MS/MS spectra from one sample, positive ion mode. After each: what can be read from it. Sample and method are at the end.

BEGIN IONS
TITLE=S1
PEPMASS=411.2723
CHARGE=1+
281.137 100 C13H22NaO5+
411.272 92 C21H40NaO6+ precursor
156.040 39
169.047 30 C6H10NaO4+
97.027 18 C3H6NaO2+
351.186 17
96.019 13
393.261 13 C21H38NaO5+ loss of H2O
370.161 13
113.021 12 C3H6NaO3+
240.133 6
189.006 5
183.064 5
174.991 4
269.138 4
333.175 3
211.096 3
END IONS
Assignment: Likely formula C21H40O6 ([M+Na]+, ion C21H40NaO6+). This scan alone may not settle the call. RT 281 s.

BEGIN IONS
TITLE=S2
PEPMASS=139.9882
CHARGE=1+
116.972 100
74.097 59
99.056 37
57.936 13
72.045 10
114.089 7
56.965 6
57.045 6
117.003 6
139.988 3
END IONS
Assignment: Reads as inorganic or metal-containing ion. This scan alone may not settle the call. RT 282 s.

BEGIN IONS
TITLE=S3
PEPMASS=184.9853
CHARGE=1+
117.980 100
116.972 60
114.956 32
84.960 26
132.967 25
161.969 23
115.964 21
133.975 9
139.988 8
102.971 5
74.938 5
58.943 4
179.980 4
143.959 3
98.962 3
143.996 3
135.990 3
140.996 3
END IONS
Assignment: Reads as inorganic or metal-containing ion. RT 282 s.

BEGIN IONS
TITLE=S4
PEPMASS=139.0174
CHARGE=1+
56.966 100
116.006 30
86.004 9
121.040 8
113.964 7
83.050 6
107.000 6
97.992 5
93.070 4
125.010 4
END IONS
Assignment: Reads as calcium adduct ion (CaC4H7N2O+). This scan alone may not settle the call. RT 283 s.

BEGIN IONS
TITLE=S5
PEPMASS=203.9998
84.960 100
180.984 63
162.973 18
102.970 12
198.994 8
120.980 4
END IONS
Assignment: Reads as inorganic or metal-containing ion. RT 283 s.

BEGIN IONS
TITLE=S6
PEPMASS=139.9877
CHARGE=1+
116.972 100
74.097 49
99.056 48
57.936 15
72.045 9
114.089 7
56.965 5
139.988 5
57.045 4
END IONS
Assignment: Reads as inorganic or metal-containing ion. This scan alone may not settle the call. RT 285 s.

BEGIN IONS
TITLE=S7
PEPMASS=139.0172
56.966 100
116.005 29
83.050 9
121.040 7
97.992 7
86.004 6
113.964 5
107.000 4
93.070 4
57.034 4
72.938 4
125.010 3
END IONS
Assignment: Reads as calcium adduct ion (CaC4H7N2O+). RT 286 s.

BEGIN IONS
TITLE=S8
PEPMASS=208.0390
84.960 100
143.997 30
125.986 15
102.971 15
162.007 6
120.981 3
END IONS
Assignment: Reads as calcium adduct ion (CaC7H10N3O2+). RT 286 s.

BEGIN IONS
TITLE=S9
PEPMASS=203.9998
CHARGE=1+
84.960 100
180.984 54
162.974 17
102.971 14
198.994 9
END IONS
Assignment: Reads as inorganic or metal-containing ion. RT 287 s.

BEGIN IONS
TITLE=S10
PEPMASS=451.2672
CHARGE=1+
363.177 100 C18H28NaO6+ loss of C5H12O
322.175 90
451.266 49 C23H40NaO7+ precursor
211.058 47 C8H12NaO5+
138.028 27
267.120 12 C12H20NaO5+
382.458 12
433.254 11 C23H38NaO6+ loss of H2O
155.032 7 C5H8NaO4+
198.050 7
321.166 6 C16H26NaO5+
139.036 6 C5H8NaO3+
363.133 5
79.016 4 C3H4NaO+
225.074 4
373.054 4
432.749 3
360.404 3
66.968 3
109.018 3
END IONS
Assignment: Likely formula C23H40O7 ([M+Na]+, ion C23H40NaO7+). This ion alone may not settle the call. RT 287 s.

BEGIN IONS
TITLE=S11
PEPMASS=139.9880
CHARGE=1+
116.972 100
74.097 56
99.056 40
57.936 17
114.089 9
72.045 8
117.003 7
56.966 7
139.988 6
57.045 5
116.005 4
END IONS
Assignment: Reads as inorganic or metal-containing ion. This scan alone may not settle the call. RT 287 s.

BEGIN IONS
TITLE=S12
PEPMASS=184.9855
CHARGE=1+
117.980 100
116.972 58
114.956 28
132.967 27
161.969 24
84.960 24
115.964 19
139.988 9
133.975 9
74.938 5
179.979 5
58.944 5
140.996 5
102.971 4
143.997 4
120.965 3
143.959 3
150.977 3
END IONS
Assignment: Reads as inorganic or metal-containing ion. RT 287 s.

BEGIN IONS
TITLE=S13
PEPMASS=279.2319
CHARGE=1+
149.024 100
81.071 52 C6H9+
95.086 46 C7H11+
67.055 39 C5H7+
279.232 27 C18H31O2+ precursor
57.071 22 C4H9+
109.102 19 C8H13+
123.117 11 C9H15+
137.133 9 C10H17+
107.086 5 C8H11+
69.071 4 C5H9+
93.070 4 C7H9+
135.117 4
121.102 4
173.132 4
151.148 3
131.086 3
261.222 3
223.170 3
END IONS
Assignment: Ion formula C18H31O2+; adduct and structure open. Likely class: Fatty Acyls. RT 288 s.

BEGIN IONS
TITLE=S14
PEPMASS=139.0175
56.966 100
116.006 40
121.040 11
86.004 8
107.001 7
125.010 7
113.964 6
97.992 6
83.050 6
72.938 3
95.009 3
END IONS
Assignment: Reads as calcium adduct ion (CaC4H7N2O+). This scan alone may not settle the call. RT 289 s.

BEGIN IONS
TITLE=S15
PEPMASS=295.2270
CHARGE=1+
277.216 100 C18H29O2+ loss of H2O
151.112 30 C10H15O+
81.034 27 C5H5O+
93.071 27 C7H9+
95.050 26 C6H7O+
69.071 24 C5H9+
67.055 21 C5H7+
81.071 19 C6H9+
79.055 17 C6H7+
107.086 16 C8H11+
161.133 14 C12H17+
105.070 13 C8H9+
95.086 12 C7H11+
147.117 11 C11H15+
133.101 10 C10H13+
91.055 10 C7H7+
125.096 9 C8H13O+
83.050 9 C5H7O+
109.102 8 C8H13+
55.055 7 C4H7+
135.117 7 C10H15+
149.133 7 C11H17+
83.086 7 C6H11+
109.065 7 C7H9O+
241.195 6 C18H25+ loss of 3 H2O
121.102 6 C9H13+
97.102 6 C7H13+
259.206 6 C18H27O+ loss of 2 H2O
119.086 5 C9H11+
123.117 5 C9H15+
163.148 4 C12H19+
175.148 4 C13H19+
165.128 4 C11H17O+
185.133 4
231.211 4 C17H27+ loss of CH2O2 + H2O
295.227 4 C18H31O3+ precursor
END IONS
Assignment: Ion formula C18H31O3+; adduct and structure open. Likely class: Fatty Acyls. This scan alone may not settle the call. RT 289 s.

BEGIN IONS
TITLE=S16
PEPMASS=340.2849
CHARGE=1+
277.216 100 C18H29O2+ loss of C2H9NO
295.227 45 C18H31O3+ loss of C2H7N
151.112 14 C10H15O+
69.071 10 C5H9+
93.070 8 C7H9+
95.049 7 C6H7O+
81.070 7 C6H9+
81.034 7 C5H5O+
67.055 6 C5H7+
161.133 6 C12H17+
79.055 6 C6H7+
107.086 5 C8H11+
END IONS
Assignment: Ion formula C20H38NO3+; adduct and structure open. This scan alone may not settle the call. RT 289 s.
Candidates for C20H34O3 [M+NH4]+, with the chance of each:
- 0.18 ethyl 9-(5-butyl-3-methylfuran-2-yl)nonanoate, CCCCc1cc(C)c(CCCCCCCCC(=O)OCC)o1
- 0.09 ethyl 9-(3,4-dimethyl-5-propylfuran-2-yl)nonanoate, CCCc1oc(CCCCCCCCC(=O)OCC)c(C)c1C
- 0.05 ethyl 9-(5-pentylfuran-2-yl)nonanoate, CCCCCc1ccc(CCCCCCCCC(=O)OCC)o1
- 0.68 not listed

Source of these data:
Species: Ficus exasperata
Instrument: Q Exactive
Extract: ethyl acetate (100%)
Material: leaves
Method: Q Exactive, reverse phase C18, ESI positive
Dataset: sdiv ecometabolomics toydataset
Tags: ecometabolomics
MassIVE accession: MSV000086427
